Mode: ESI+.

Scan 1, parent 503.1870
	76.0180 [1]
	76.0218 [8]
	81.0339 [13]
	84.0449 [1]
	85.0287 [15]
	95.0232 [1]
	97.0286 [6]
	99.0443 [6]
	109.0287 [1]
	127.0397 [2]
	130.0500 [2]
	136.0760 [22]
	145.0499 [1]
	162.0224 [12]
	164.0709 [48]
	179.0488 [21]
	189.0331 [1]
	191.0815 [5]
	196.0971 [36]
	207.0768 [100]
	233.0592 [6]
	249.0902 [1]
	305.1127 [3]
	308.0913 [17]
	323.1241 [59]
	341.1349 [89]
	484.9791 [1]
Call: Likely formula C21H30N2O12 ([M+H]+, ion C21H31N2O12+). A better scan would help confirm this. Elutes at 1.7 min.
Assigned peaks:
- m/z 341.1349 C15H21N2O7+
- m/z 323.1241 C15H19N2O6+
- m/z 308.0913 C18H14NO4+
- m/z 233.0592 C16H9O2+
- m/z 207.0768 C10H11N2O3+
- m/z 196.0971 C10H14NO3+
- m/z 191.0815 C10H11N2O2+
- m/z 179.0488 C13H7O+
- m/z 164.0709 C9H10NO2+
- m/z 136.0760 C8H10NO+
- m/z 99.0443 C5H7O2+
- m/z 97.0286 C5H5O2+
- m/z 85.0287 C4H5O2+
- m/z 81.0339 C5H5O+

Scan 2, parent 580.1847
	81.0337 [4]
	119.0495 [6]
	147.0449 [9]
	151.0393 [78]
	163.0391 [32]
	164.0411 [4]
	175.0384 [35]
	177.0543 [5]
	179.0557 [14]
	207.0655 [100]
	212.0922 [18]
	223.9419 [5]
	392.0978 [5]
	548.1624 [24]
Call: Ion formula probably C23H34NO16+. Elutes at 2.6 min.
Assigned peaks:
- m/z 548.1624 C22H30NO15+ (CH4O lost)
- m/z 212.0922 C10H14NO4+
- m/z 207.0655 C11H11O4+
- m/z 179.0557 C6H11O6+
- m/z 177.0543 C10H9O3+
- m/z 175.0384 C10H7O3+
- m/z 163.0391 C9H7O3+
- m/z 151.0393 C8H7O3+
- m/z 147.0449 C9H7O2+
- m/z 119.0495 C8H7O+

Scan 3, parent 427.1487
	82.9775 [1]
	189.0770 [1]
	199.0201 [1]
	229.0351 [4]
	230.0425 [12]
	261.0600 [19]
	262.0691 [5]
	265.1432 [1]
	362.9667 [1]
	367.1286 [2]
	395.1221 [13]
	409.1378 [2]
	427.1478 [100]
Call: Precursor loses H2O to 409.1378, CH4O to 395.1221. Tentative formulas, best first: C20H24N2NaO7+ (score 0.46, explains 87%); C20H22F3N2O5+ (score 0.10, explains 96%). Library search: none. Elutes at 2.6 min.

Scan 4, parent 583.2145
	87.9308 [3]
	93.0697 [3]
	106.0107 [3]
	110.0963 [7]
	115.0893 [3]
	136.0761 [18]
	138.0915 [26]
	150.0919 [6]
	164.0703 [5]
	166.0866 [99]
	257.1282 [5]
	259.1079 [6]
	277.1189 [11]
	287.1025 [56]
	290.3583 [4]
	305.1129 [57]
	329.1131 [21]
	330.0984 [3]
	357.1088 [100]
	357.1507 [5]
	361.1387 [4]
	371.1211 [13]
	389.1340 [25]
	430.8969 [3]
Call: By mass alone: 150.0919 C9H12NO+, 138.0915 C8H12NO+, 136.0761 C8H10NO+, 110.0963 C7H12N+. Possible markers: 136.0761 (tyrosine immonium). Tentative formulas, best first: C26H35N2O13+ (score 0.43, explains 96%). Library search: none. Elutes at 2.5 min.

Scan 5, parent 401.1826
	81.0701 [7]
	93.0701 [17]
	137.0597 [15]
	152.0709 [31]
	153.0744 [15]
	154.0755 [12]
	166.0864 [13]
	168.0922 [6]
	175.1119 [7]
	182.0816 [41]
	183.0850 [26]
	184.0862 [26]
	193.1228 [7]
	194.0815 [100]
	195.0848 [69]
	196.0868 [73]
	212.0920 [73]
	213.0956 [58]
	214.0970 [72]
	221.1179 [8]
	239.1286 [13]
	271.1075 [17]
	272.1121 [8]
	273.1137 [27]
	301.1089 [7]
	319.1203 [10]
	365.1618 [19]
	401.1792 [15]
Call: Ion formula probably C20H25N4O5+. Elutes at 1.7 min.
Assigned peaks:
- m/z 401.1792 C20H25N4O5+ (precursor)
- m/z 365.1618 C20H21N4O3+ (2 H2O lost)
- m/z 319.1203 C18H15N4O2+ (C2H10O3 lost)
- m/z 271.1075 C15H15N2O3+
- m/z 221.1179 C13H17O3+
- m/z 214.0970 C12H12N3O+
- m/z 212.0920 C10H14NO4+
- m/z 196.0868 C12H10N3+
- m/z 194.0815 C10H12NO3+
- m/z 193.1228 C12H17O2+
- m/z 182.0816 C9H12NO3+
- m/z 175.1119 C12H15O+
- m/z 166.0864 C9H12NO2+
- m/z 152.0709 C8H10NO2+
- m/z 137.0597 C8H9O2+
- m/z 93.0701 C7H9+
- m/z 81.0701 C6H9+

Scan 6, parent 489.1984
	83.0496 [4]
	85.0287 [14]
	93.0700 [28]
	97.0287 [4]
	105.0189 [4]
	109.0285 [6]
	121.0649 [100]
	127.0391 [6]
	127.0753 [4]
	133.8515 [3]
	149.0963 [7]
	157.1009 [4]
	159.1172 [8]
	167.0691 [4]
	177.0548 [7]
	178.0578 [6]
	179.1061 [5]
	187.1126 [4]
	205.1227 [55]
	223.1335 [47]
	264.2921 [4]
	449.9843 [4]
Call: Likely formula C22H32O12 ([M+H]+, ion C22H33O12+). Elutes at 2.0 min.
Assigned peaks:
- m/z 223.1335 C13H19O3+
- m/z 205.1227 C13H17O2+
- m/z 187.1126 C13H15O+
- m/z 179.1061 C11H15O2+
- m/z 177.0548 C10H9O3+
- m/z 159.1172 C12H15+
- m/z 149.0963 C10H13O+
- m/z 127.0753 C7H11O2+
- m/z 127.0391 C6H7O3+
- m/z 121.0649 C8H9O+
- m/z 109.0285 C6H5O2+
- m/z 105.0189 C3H5O4+
- m/z 93.0700 C7H9+
- m/z 85.0287 C4H5O2+

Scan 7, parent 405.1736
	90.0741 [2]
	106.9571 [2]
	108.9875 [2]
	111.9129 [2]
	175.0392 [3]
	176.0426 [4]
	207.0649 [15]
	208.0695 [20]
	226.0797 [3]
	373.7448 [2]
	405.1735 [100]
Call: The ion is C16H30NaO10+. Another ion of the same compound would help confirm this. Elutes at 2.0 min.

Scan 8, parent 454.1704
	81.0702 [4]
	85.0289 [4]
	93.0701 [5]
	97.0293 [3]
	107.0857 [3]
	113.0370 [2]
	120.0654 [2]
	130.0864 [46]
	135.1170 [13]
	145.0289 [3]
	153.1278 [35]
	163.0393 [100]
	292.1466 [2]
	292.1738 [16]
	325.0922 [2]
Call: Likely formula C21H27NO10 ([M+H]+, ion C21H28NO10+). Elutes at 2.1 min.
Assigned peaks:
- m/z 163.0393 C9H7O3+
- m/z 153.1278 C10H17O+
- m/z 135.1170 C10H15+
- m/z 130.0864 C6H12NO2+
- m/z 93.0701 C7H9+
- m/z 81.0702 C6H9+

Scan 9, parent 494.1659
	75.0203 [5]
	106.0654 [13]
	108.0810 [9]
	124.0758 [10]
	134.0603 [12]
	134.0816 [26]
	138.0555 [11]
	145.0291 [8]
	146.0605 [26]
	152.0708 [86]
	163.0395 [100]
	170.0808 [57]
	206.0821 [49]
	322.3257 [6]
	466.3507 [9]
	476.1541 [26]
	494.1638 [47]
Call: Likely formula C23H27NO11 ([M+H]+, ion C23H28NO11+). Elutes at 2.0 min.
Ranked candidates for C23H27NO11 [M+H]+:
- Cc1ncc(COC2OC(COC(=O)C=Cc3ccc(O)c(O)c3)C(O)C(O)C2O)c(CO)c1O (in silico), p=13%
- other, p=87%
Assigned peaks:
- m/z 494.1638 C23H28NO11+ (precursor)
- m/z 476.1541 C23H26NO10+ (H2O lost)
- m/z 206.0821 C11H12NO3+
- m/z 170.0808 C8H12NO3+
- m/z 163.0395 C9H7O3+
- m/z 152.0708 C8H10NO2+
- m/z 146.0605 C9H8NO+
- m/z 145.0291 C9H5O2+
- m/z 138.0555 C7H8NO2+
- m/z 134.0816 C5H12NO3+
- m/z 134.0603 C8H8NO+
- m/z 124.0758 C7H10NO+
- m/z 108.0810 C7H10N+
- m/z 106.0654 C7H8N+

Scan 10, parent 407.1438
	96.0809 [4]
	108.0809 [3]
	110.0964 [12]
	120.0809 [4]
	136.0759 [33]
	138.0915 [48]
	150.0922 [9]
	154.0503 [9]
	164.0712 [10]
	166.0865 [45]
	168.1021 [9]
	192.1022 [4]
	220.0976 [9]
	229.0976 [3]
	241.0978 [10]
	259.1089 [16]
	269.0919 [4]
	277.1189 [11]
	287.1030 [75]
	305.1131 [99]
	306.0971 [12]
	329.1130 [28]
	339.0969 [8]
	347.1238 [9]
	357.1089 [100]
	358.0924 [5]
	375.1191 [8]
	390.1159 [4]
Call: Tentative formulas, best first: C20H24FN2O4S+ (score 0.68, explains 100%); C19H23N2O8+ (score 0.29, explains 100%). The first would be C20H23FN2O4S as [M+H]+. If C20H24FN2O4S+: assigned ions: 375.1191 C19H20FN2O3S+, 358.0924 C19H17FNO3S+, 357.1089 C19H18FN2O2S+, 347.1238 C18H20FN2O2S+, 339.0969 C19H16FN2OS+, 329.1130 C18H18FN2OS+, 306.0971 C16H17FNO2S+, 305.1131 C16H18FN2OS+, 277.1189 C14H17N2O4+, 269.0919 C15H13N2O3+, 168.1021 C9H14NO2+, 166.0865 C9H12NO2+, 138.0915 C8H12NO+, 136.0759 C8H10NO+, 120.0809 C8H10N+, 110.0964 C7H12N+, 96.0809 C6H10N+. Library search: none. Elutes at 2.5 min.

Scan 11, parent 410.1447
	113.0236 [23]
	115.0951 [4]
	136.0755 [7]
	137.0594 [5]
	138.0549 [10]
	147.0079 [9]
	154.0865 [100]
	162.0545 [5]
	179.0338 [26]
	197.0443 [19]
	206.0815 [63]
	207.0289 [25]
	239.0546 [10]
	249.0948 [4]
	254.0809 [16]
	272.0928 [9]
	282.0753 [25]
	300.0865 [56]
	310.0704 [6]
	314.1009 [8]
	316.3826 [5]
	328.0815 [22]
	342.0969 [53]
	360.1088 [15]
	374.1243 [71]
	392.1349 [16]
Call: Ion formula probably C19H24NO9+. Another ion of the same compound would help confirm this. Elutes at 2.0 min.
Assigned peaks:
- m/z 392.1349 C19H22NO8+ (H2O lost)
- m/z 374.1243 C19H20NO7+ (2 H2O lost)
- m/z 360.1088 C18H18NO7+ (CH6O2 lost)
- m/z 342.0969 C18H16NO6+ (CH8O3 lost)
- m/z 328.0815 C17H14NO6+ (C2H10O3 lost)
- m/z 310.0704 C17H12NO5+
- m/z 300.0865 C16H14NO5+
- m/z 282.0753 C16H12NO4+
- m/z 272.0928 C15H14NO4+
- m/z 239.0546 C11H11O6+
- m/z 207.0289 C10H7O5+
- m/z 206.0815 C11H12NO3+
- m/z 197.0443 C9H9O5+
- m/z 179.0338 C9H7O4+
- m/z 162.0545 C9H8NO2+
- m/z 154.0865 C8H12NO2+
- m/z 138.0549 C7H8NO2+
- m/z 137.0594 C8H9O2+
- m/z 136.0755 C8H10NO+
- m/z 113.0236 C5H5O3+

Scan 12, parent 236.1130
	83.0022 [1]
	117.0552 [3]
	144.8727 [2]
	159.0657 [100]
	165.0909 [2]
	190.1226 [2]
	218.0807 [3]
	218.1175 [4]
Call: [M+NH4]+ of C9H14O6; probably triacetin, CC(=O)OCC(COC(C)=O)OC(C)=O or a near isomer. Elutes at 0.6 min.
Ranked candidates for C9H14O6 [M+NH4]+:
- triacetin, CC(=O)OCC(COC(C)=O)OC(C)=O, p=41%
- 1,1-diacetyloxypropan-2-yl acetate, CC(=O)OC(C)C(OC(C)=O)OC(C)=O, p=4%
- other, p=55%
Assigned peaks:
- m/z 159.0657 C7H11O4+ (C2H7NO2 lost)

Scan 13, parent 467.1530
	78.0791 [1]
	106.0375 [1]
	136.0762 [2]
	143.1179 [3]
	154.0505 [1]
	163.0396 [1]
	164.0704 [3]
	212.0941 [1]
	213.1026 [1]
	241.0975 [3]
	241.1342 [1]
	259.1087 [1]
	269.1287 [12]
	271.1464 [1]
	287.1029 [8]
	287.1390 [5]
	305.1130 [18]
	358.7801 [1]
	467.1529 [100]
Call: By mass alone: 154.0505 C7H8NO3+, 136.0762 C8H10NO+. Tentative formulas, best first: C17H27N2O13+ (score 0.27, explains 91%). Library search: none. Elutes at 2.2 min.

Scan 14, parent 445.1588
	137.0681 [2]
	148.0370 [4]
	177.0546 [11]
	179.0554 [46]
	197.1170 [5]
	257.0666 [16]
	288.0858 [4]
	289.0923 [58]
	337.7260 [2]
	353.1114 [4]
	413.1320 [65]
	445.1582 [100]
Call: Precursor loses CH4O to 413.1320. Tentative formulas, best first: C20H26N2NaO8+ (score 0.46, explains 96%). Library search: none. Elutes at 2.3 min.

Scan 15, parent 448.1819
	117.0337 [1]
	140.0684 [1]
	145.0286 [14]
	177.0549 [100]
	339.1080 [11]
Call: Tentatively Regaloside F, COc1cc(C=CC(=O)OCC(O)COC2OC(CO)C(O)C(O)C2O)ccc1O or a related isomer (C19H26O11, [M+NH4]+). Elutes at 2.2 min.
Ranked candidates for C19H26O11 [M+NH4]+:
- Regaloside F, COc1cc(C=CC(=O)OCC(O)COC2OC(CO)C(O)C(O)C2O)ccc1O, p=7%
- COc1cc(C=CC(=O)OCC2OC(OCC(O)CO)C(O)C(O)C2O)ccc1O (in silico), p=3%
- other, p=90%
Assigned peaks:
- m/z 339.1080 C16H19O8+
- m/z 177.0549 C10H9O3+
- m/z 145.0286 C9H5O2+

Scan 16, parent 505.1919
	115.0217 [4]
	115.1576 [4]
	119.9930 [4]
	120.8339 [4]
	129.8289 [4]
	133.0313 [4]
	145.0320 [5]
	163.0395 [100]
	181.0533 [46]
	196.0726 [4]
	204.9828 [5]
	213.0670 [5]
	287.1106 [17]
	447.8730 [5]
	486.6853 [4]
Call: Tentative formulas, best first: C27H29N4O4S+ (score 0.08, explains 74%). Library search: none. Elutes at 1.9 min.

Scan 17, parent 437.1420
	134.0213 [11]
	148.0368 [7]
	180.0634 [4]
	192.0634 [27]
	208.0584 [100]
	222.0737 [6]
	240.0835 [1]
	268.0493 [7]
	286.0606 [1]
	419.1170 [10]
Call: Formula: undetermined. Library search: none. Elutes at 1.6 min.

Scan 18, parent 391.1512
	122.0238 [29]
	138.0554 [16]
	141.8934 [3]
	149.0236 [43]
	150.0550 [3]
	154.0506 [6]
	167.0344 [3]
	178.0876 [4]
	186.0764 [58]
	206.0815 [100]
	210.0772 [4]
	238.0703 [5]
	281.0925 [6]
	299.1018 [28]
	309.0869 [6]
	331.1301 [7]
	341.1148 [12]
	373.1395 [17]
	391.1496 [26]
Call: Ion formula probably C19H23N2O7+. Elutes at 2.1 min.
Assigned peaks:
- m/z 391.1496 C19H23N2O7+ (precursor)
- m/z 373.1395 C19H21N2O6+ (H2O lost)
- m/z 341.1148 C18H17N2O5+ (CH6O2 lost)
- m/z 331.1301 C17H19N2O5+ (C2H4O2 lost)
- m/z 309.0869 C17H13N2O4+ (C2H10O3 lost)
- m/z 299.1018 C16H15N2O4+ (C3H8O3 lost)
- m/z 281.0925 C16H13N2O3+
- m/z 238.0703 C11H12NO5+
- m/z 210.0772 C10H12NO4+
- m/z 206.0815 C11H12NO3+
- m/z 186.0764 C8H12NO4+
- m/z 154.0506 C7H8NO3+
- m/z 149.0236 C8H5O3+
- m/z 138.0554 C7H8NO2+
- m/z 122.0238 C6H4NO2+

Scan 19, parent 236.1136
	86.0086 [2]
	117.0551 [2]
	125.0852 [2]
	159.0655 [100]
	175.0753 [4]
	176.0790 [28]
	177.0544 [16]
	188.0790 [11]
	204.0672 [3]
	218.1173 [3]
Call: The ion is C9H18NO6+. A better scan would help confirm this. Elutes at 1.9 min.
Ranked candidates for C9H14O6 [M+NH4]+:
- triacetin, CC(=O)OCC(COC(C)=O)OC(C)=O, p=34%
- other, p=66%
Assigned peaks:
- m/z 159.0655 C7H11O4+ (C2H7NO2 lost)

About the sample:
Sample origin: Cucumis melo (melon)
Instrument: Q Exactive
Material: leaves
Treatment: co-inoculation Pseudomonas chlororaphis 1606 + Bacillus subtilis 3610
Time: 5 days
Title: bacterized leaves
